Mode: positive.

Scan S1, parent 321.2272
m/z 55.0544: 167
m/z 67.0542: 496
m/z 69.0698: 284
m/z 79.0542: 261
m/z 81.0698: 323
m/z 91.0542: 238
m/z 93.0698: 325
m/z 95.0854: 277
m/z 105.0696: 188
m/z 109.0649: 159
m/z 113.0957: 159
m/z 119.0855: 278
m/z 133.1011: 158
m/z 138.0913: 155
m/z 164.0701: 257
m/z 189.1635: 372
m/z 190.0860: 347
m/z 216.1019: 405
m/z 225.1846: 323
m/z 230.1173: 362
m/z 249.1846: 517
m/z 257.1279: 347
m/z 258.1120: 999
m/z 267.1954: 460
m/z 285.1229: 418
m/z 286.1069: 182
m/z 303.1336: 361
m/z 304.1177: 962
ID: Likely formula C16H32O6 ([M+H]+, ion C16H33O6+). Estimated probability 0.97. It comes off at 285 s.
Peak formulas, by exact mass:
267.1954 = C16H27O3+ (loss of 3 H2O)
249.1846 = C16H25O2+ (loss of H8O4)
225.1846 = C14H25O2+ (loss of C2H8O4)
189.1635 = C14H21+
133.1011 = C10H13+
119.0855 = C9H11+
113.0957 = C7H13O+
109.0649 = C7H9O+
105.0696 = C8H9+
95.0854 = C7H11+
93.0698 = C7H9+
91.0542 = C7H7+
81.0698 = C6H9+
79.0542 = C6H7+
69.0698 = C5H9+
67.0542 = C5H7+
55.0544 = C4H7+

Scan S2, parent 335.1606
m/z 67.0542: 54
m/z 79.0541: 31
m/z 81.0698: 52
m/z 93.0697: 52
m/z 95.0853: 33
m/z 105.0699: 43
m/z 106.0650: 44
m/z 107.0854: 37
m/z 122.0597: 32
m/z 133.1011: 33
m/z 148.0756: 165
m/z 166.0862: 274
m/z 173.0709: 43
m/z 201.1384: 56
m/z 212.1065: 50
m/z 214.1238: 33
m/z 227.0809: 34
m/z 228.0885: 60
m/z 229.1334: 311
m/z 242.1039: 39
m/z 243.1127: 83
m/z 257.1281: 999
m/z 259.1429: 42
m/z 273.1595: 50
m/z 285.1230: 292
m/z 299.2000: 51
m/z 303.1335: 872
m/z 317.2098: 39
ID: Likely formula C17H22N2O5 ([M+H]+, ion C17H23N2O5+). A better scan would help confirm this. Estimated probability 0.91. It comes off at 286 s.
Peak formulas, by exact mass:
303.1335 = C16H19N2O4+ (loss of CH4O)
285.1230 = C16H17N2O3+ (loss of CH6O2)
273.1595 = C16H21N2O2+ (loss of CH2O3)
259.1429 = C15H19N2O2+ (loss of C2H4O3)
257.1281 = C15H17N2O2+ (loss of C2H6O3)
243.1127 = C14H15N2O2+ (loss of C3H8O3)
229.1334 = C14H17N2O+
212.1065 = C14H14NO+
201.1384 = C13H17N2+
173.0709 = C10H9N2O+
166.0862 = C9H12NO2+
148.0756 = C9H10NO+
106.0650 = C7H8N+
105.0699 = C8H9+
93.0697 = C7H9+
81.0698 = C6H9+
67.0542 = C5H7+

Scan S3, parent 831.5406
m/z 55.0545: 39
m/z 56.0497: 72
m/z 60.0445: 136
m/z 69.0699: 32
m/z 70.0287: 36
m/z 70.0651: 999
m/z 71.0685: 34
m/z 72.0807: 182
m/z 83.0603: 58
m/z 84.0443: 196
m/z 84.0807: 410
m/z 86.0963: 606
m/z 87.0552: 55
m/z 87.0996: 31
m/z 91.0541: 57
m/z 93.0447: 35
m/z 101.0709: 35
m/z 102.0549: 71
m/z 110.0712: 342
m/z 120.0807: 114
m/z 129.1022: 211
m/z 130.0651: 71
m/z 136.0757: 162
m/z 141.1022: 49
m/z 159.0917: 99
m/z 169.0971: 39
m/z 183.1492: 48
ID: Low-mass fragments fit 159.0917 C10H11N2+, 136.0757 C8H10NO+, 130.0651 C9H8N+, 129.1022 C6H13N2O+, 120.0807 C8H10N+, 110.0712 C5H8N3+, 102.0549 C4H8NO2+, 91.0541 C7H7+, 87.0552 C3H7N2O+, 86.0963 C5H12N+, 84.0807 C5H10N+, 84.0443 C4H6NO+, 83.0603 C4H7N2+, 72.0807 C4H10N+, 70.0651 C4H8N+, 60.0445 C2H6NO+, 56.0497 C3H6N+. Formula: undetermined. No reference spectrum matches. It comes off at 290 s.

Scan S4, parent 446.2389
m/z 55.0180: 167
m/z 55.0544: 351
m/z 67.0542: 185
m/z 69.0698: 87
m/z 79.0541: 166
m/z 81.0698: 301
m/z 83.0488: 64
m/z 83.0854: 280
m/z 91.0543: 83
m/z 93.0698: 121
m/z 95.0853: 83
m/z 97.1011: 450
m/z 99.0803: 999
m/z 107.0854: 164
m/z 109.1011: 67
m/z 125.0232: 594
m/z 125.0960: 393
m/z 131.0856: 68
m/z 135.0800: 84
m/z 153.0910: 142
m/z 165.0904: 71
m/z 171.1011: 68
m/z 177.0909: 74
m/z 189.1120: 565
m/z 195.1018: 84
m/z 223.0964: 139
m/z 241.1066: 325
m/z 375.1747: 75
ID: Low-mass fragments fit 171.1011 C9H15O3+, 153.0910 C9H13O2+, 135.0800 C9H11O+, 131.0856 C10H11+, 125.0960 C8H13O+, 125.0232 C6H5O3+, 109.1011 C8H13+, 107.0854 C8H11+, 99.0803 C6H11O+, 97.1011 C7H13+, 95.0853 C7H11+, 93.0698 C7H9+, 91.0543 C7H7+, 83.0854 C6H11+, 83.0488 C5H7O+, 81.0698 C6H9+, 79.0541 C6H7+, 69.0698 C5H9+, 67.0542 C5H7+, 55.0544 C4H7+, 55.0180 C3H3O+. Formula: undetermined. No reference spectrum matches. It comes off at 318 s.

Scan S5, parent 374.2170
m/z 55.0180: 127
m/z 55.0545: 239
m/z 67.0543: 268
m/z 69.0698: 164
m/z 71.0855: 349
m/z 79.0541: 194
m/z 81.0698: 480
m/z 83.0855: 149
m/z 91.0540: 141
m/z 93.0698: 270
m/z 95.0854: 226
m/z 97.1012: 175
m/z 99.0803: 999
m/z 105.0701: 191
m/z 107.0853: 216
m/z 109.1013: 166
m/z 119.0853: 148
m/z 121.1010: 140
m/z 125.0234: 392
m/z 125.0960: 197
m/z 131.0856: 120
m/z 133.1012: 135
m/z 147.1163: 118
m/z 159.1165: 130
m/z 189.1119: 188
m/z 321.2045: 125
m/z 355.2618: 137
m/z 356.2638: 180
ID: Likely formula C18H28O7 ([M+NH4]+, ion C18H32NO7+). Estimated probability 0.90. It comes off at 359 s.
Peak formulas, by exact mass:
189.1119 = C9H17O4+
159.1165 = C12H15+
147.1163 = C11H15+
133.1012 = C10H13+
131.0856 = C10H11+
125.0960 = C8H13O+
125.0234 = C6H5O3+
121.1010 = C9H13+
119.0853 = C9H11+
109.1013 = C8H13+
107.0853 = C8H11+
105.0701 = C8H9+
99.0803 = C6H11O+
97.1012 = C7H13+
95.0854 = C7H11+
93.0698 = C7H9+
91.0540 = C7H7+
83.0855 = C6H11+
81.0698 = C6H9+
79.0541 = C6H7+
71.0855 = C5H11+
69.0698 = C5H9+
67.0543 = C5H7+
55.0545 = C4H7+
55.0180 = C3H3O+
Structure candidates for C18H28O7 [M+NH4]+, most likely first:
OC1(O)C(C2COC3(CCCCC3)O2)OC2OC3(CCCCC3)OC21: 0.23
OC1(O)OC(C2COC3(CCCCC3)O2)C2OC3(CCCCC3)OC21: 0.23
other: 0.54

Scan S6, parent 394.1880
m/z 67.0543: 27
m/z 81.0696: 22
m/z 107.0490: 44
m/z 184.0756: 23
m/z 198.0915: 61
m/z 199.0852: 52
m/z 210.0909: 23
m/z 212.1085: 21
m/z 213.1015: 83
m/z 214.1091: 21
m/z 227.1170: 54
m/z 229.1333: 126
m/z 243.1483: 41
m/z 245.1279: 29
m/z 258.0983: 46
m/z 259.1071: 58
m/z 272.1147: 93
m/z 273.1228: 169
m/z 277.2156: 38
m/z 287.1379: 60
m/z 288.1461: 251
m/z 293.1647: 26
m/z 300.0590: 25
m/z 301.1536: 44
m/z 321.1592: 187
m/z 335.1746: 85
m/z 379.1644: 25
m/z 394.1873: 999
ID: Reads as metal adduct ion. Estimated probability 0.58. It comes off at 360 s.

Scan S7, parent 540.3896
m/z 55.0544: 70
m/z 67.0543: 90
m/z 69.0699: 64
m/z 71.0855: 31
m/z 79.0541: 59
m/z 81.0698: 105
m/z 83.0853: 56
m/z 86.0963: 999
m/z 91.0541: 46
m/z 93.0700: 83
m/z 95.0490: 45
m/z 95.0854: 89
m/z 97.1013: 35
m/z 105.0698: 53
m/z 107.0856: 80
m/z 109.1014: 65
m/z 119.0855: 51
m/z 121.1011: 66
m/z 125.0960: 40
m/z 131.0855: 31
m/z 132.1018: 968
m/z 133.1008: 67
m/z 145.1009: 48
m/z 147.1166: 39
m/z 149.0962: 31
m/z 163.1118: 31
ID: Tentative composition C30H54NO7+. This ion alone may not settle the call. Estimated probability 0.61. It comes off at 369 s.
Peak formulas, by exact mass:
145.1009 = C11H13+
133.1008 = C10H13+
132.1018 = C6H14NO2+
121.1011 = C9H13+
119.0855 = C9H11+
109.1014 = C8H13+
107.0856 = C8H11+
105.0698 = C8H9+
95.0854 = C7H11+
95.0490 = C6H7O+
93.0700 = C7H9+
91.0541 = C7H7+
86.0963 = C5H12N+
83.0853 = C6H11+
81.0698 = C6H9+
79.0541 = C6H7+
69.0699 = C5H9+
67.0543 = C5H7+
55.0544 = C4H7+

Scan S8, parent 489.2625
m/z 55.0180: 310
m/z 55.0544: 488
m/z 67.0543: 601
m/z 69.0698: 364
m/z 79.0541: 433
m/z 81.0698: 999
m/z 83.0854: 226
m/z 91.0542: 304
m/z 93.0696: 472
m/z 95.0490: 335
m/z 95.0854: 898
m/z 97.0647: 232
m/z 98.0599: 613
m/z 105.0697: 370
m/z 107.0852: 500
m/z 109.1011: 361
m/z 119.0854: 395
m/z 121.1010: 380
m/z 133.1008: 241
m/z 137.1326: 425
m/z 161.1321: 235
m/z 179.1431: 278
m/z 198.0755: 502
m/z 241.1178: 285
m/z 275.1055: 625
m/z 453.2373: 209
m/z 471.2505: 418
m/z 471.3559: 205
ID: Formula candidates: C23H41N2O7S+ (score 0.83, explains 100%). The first would be C23H40N2O7S as [M+H]+. If C23H41N2O7S+: peaks explained: 471.2505 C23H39N2O6S+, 275.1055 C11H19N2O4S+, 241.1178 C11H17N2O4+, 198.0755 C9H12NO4+, 179.1431 C12H19O+, 161.1321 C12H17+, 137.1326 C10H17+, 133.1008 C10H13+, 121.1010 C9H13+, 119.0854 C9H11+, 109.1011 C8H13+, 107.0852 C8H11+, 105.0697 C8H9+, 98.0599 C5H8NO+, 97.0647 C6H9O+, 95.0854 C7H11+, 95.0490 C6H7O+, 93.0696 C7H9+, 91.0542 C7H7+, 83.0854 C6H11+, 81.0698 C6H9+, 79.0541 C6H7+, 69.0698 C5H9+, 67.0543 C5H7+, 55.0544 C4H7+, 55.0180 C3H3O+. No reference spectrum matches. It comes off at 378 s.

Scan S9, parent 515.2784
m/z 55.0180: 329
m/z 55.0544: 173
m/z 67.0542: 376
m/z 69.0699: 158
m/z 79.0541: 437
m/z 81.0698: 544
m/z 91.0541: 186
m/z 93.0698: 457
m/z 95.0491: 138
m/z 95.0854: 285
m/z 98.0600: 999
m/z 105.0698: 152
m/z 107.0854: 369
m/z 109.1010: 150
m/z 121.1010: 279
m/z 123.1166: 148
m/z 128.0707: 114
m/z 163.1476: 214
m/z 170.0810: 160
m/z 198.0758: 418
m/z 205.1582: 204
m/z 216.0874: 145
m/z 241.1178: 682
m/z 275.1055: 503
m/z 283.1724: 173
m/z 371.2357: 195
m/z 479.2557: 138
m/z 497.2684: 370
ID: Precursor loses H2O to 497.2684. Low-mass fragments fit 170.0810 C8H12NO3+, 163.1476 C12H19+, 128.0707 C6H10NO2+, 123.1166 C9H15+, 121.1010 C9H13+, 109.1010 C8H13+, 107.0854 C8H11+, 105.0698 C8H9+, 98.0600 C5H8NO+, 95.0854 C7H11+, 95.0491 C6H7O+, 93.0698 C7H9+, 91.0541 C7H7+, 81.0698 C6H9+, 79.0541 C6H7+, 69.0699 C5H9+, 67.0542 C5H7+, 55.0544 C4H7+, 55.0180 C3H3O+. Formula candidates: C25H43N2O7S+ (score 0.46, explains 100%). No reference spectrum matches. It comes off at 395 s.

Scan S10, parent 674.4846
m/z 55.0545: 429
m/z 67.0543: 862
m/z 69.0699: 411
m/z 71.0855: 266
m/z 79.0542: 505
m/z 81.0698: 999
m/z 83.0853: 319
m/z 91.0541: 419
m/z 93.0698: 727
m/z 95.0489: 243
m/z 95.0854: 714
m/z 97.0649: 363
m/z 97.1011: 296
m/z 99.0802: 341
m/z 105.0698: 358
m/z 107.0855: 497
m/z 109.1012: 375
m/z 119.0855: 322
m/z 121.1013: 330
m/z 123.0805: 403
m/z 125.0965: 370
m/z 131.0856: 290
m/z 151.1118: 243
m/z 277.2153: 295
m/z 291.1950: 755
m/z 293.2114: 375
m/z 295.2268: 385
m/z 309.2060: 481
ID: Low-mass fragments fit 151.1118 C10H15O+, 131.0856 C10H11+, 125.0965 C8H13O+, 123.0805 C8H11O+, 121.1013 C9H13+, 119.0855 C9H11+, 109.1012 C8H13+, 107.0855 C8H11+, 105.0698 C8H9+, 99.0802 C6H11O+, 97.1011 C7H13+, 97.0649 C6H9O+, 95.0854 C7H11+, 95.0489 C6H7O+, 93.0698 C7H9+, 91.0541 C7H7+, 83.0853 C6H11+, 81.0698 C6H9+, 79.0542 C6H7+, 71.0855 C5H11+, 69.0699 C5H9+, 67.0543 C5H7+, 55.0545 C4H7+. Formula candidates: C36H68NO10+ (score 0.50, explains 100%). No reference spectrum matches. It comes off at 404 s.

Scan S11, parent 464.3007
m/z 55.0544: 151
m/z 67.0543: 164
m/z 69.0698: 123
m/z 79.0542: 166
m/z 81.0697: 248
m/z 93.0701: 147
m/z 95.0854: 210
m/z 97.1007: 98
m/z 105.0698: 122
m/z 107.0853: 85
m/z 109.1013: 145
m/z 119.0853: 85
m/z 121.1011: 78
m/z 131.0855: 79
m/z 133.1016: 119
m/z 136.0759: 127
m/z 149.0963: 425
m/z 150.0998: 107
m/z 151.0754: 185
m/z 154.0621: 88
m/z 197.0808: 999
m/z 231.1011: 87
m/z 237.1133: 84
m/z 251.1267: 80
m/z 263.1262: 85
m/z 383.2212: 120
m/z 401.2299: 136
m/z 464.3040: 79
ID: Tentative composition C26H42NO6+. Estimated probability 0.89. It comes off at 449 s.
Peak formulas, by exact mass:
464.3040 = precursor
383.2212 = C24H31O4+ (loss of C2H11NO2)
251.1267 = C14H19O4+
231.1011 = C14H15O3+
197.0808 = C10H13O4+
151.0754 = C9H11O2+
149.0963 = C10H13O+
133.1016 = C10H13+
131.0855 = C10H11+
121.1011 = C9H13+
119.0853 = C9H11+
109.1013 = C8H13+
107.0853 = C8H11+
105.0698 = C8H9+
97.1007 = C7H13+
95.0854 = C7H11+
93.0701 = C7H9+
81.0697 = C6H9+
79.0542 = C6H7+
69.0698 = C5H9+
67.0543 = C5H7+
55.0544 = C4H7+

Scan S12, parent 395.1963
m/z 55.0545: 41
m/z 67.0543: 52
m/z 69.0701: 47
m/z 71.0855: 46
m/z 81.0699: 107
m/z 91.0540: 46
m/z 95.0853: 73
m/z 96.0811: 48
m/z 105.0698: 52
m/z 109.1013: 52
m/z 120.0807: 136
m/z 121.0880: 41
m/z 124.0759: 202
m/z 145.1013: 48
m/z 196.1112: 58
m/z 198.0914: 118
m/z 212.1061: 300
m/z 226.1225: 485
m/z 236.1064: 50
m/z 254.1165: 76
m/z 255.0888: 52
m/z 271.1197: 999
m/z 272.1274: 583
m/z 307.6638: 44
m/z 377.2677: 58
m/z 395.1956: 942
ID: Likely formula C23H26N2O4 ([M+H]+, ion C23H27N2O4+). A better scan would help confirm this. Estimated probability 0.74. It comes off at 490 s.
Peak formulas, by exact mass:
395.1956 = precursor
272.1274 = C16H18NO3+
271.1197 = C16H17NO3+•
254.1165 = C16H16NO2+
236.1064 = C16H14NO+
226.1225 = C15H16NO+
212.1061 = C14H14NO+
198.0914 = C13H12NO+
196.1112 = C14H14N+
145.1013 = C11H13+
124.0759 = C7H10NO+
120.0807 = C8H10N+
109.1013 = C8H13+
105.0698 = C8H9+
96.0811 = C6H10N+
95.0853 = C7H11+
91.0540 = C7H7+
81.0699 = C6H9+
71.0855 = C5H11+
69.0701 = C5H9+
67.0543 = C5H7+
55.0545 = C4H7+

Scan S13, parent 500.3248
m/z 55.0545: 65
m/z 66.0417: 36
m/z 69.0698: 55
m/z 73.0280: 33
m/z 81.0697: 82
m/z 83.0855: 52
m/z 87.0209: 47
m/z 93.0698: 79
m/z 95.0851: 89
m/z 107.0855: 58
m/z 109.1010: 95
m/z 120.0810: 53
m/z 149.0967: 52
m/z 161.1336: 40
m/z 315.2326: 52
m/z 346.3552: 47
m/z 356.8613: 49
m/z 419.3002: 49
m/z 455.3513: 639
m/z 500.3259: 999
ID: Low-mass fragments fit 120.0810 C8H10N+, 109.1010 C8H13+, 107.0855 C8H11+, 95.0851 C7H11+, 93.0698 C7H9+, 83.0855 C6H11+, 81.0697 C6H9+, 73.0280 C3H5O2+, 69.0698 C5H9+, 55.0545 C4H7+. Formula: undetermined. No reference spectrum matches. It comes off at 514 s.

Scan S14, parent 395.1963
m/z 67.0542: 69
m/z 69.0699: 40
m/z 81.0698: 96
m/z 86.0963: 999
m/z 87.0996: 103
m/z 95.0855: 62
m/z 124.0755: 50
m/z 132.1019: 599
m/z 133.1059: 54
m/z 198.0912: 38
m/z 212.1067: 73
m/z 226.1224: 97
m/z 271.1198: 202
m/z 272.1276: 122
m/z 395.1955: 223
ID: Tentative composition C23H27N2O4+. Estimated probability 0.59. It comes off at 517 s.
Peak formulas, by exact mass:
395.1955 = precursor
272.1276 = C16H18NO3+
271.1198 = C16H17NO3+•
226.1224 = C15H16NO+
212.1067 = C14H14NO+
132.1019 = C6H14NO2+
124.0755 = C7H10NO+
95.0855 = C7H11+
86.0963 = C5H12N+
81.0698 = C6H9+
67.0542 = C5H7+

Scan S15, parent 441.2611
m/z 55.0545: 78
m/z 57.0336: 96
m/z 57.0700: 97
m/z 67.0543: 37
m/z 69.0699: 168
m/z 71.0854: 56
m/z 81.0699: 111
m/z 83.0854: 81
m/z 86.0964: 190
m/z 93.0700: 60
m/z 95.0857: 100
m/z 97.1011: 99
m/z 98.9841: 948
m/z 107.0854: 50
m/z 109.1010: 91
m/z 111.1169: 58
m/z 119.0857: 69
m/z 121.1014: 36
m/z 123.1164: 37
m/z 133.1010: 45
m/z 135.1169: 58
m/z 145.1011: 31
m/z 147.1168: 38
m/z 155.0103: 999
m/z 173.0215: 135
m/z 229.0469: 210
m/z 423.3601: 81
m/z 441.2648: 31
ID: Low-mass fragments fit 135.1169 C10H15+, 119.0857 C9H11+, 111.1169 C8H15+, 109.1010 C8H13+, 107.0854 C8H11+, 97.1011 C7H13+, 95.0857 C7H11+, 93.0700 C7H9+, 86.0964 C5H12N+, 83.0854 C6H11+, 81.0699 C6H9+, 71.0854 C5H11+, 69.0699 C5H9+, 57.0700 C4H9+, 57.0336 C3H5O+, 55.0545 C4H7+. Formula: undetermined. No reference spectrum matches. It comes off at 518 s.

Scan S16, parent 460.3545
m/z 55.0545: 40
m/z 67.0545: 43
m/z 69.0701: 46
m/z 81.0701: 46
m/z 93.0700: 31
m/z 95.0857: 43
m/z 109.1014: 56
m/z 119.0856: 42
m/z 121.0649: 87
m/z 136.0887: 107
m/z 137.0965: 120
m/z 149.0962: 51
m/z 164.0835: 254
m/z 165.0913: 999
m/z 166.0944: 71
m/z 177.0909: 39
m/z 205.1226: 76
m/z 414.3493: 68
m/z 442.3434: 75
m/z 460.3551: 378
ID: Formula candidates: C25H51NO4P+ (score 0.80, explains 95%); C27H46N3O3+ (score 0.15, explains 85%). The first would be C25H50NO4P as [M+H]+. If C25H51NO4P+: fragment formulas: 442.3434 C25H49NO3P+, 149.0962 C10H13O+, 137.0965 C9H13O+, 121.0649 C8H9O+, 119.0856 C9H11+, 109.1014 C8H13+, 95.0857 C7H11+, 81.0701 C6H9+, 69.0701 C5H9+, 67.0545 C5H7+, 55.0545 C4H7+. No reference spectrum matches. It comes off at 538 s.

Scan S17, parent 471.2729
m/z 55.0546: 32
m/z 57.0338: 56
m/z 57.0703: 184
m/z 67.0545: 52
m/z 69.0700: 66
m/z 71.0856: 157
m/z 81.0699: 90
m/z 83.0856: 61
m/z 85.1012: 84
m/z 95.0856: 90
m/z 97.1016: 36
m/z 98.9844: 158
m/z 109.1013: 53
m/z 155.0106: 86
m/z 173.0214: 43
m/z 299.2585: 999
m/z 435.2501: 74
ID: Likely the lipid LPG 15:0 (C21H43O9P, [M+H]+). Estimated probability 0.88. It comes off at 539 s.
Peak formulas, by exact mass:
435.2501 = C21H40O7P+ (loss of 2 H2O)
299.2585 = C18H35O3+
173.0214 = C3H10O6P+
155.0106 = C3H8O5P+
109.1013 = C8H13+
98.9844 = H4O4P+
95.0856 = C7H11+
85.1012 = C6H13+
83.0856 = C6H11+
81.0699 = C6H9+
71.0856 = C5H11+
69.0700 = C5H9+
67.0545 = C5H7+
57.0703 = C4H9+
57.0338 = C3H5O+

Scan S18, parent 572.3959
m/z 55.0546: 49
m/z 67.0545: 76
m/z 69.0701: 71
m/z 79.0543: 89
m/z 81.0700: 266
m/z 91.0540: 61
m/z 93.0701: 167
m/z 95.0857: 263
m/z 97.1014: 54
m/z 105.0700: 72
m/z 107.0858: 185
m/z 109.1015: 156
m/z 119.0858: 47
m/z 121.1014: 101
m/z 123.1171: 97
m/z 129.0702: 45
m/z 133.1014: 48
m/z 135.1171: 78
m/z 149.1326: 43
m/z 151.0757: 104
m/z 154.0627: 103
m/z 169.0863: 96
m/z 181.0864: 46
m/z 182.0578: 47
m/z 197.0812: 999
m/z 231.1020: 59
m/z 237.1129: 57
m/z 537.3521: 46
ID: Likely formula C34H50O6 ([M+NH4]+, ion C34H54NO6+). Estimated probability 0.83. It comes off at 542 s.
Peak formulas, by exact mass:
231.1020 = C14H15O3+
197.0812 = C10H13O4+
181.0864 = C10H13O3+
169.0863 = C9H13O3+
154.0627 = C8H10O3+•
151.0757 = C9H11O2+
149.1326 = C11H17+
135.1171 = C10H15+
133.1014 = C10H13+
129.0702 = C10H9+
123.1171 = C9H15+
121.1014 = C9H13+
119.0858 = C9H11+
109.1015 = C8H13+
107.0858 = C8H11+
105.0700 = C8H9+
97.1014 = C7H13+
95.0857 = C7H11+
93.0701 = C7H9+
91.0540 = C7H7+
81.0700 = C6H9+
79.0543 = C6H7+
69.0701 = C5H9+
67.0545 = C5H7+
55.0546 = C4H7+

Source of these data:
Organism or sample type: Mus musculus
Acquired on: Q Exactive
Dataset: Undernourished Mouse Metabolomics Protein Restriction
